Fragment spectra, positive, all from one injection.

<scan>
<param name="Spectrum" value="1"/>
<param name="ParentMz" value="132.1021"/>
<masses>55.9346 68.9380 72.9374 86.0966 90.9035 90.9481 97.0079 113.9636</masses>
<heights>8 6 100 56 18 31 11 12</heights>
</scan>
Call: Ion formula C6H14NO2+; adduct and structure open. Some main peaks are unassigned, so the spectrum may be mixed. Retention 8 s.

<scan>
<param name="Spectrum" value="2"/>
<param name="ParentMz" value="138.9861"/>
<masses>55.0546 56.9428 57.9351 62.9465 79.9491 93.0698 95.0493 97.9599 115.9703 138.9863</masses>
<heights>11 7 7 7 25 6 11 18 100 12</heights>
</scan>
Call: Likely inorganic or metal-containing ion. Retention 27 s.

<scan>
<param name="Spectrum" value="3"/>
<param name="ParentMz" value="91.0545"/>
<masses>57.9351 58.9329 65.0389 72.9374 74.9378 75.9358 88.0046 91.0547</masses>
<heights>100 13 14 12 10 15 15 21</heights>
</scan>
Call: Ion formula probably C7H7+. The call may need more than this one scan. Some main peaks are unassigned, so the spectrum may be mixed. Retention 48 s.

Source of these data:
Mass spectrometer: Orbitrap Fusion Lumos
Preparation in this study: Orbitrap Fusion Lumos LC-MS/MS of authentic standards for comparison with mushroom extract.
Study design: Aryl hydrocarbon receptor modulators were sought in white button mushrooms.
This injection: run type: standard; material: 2-aminobenzothiazole
Project: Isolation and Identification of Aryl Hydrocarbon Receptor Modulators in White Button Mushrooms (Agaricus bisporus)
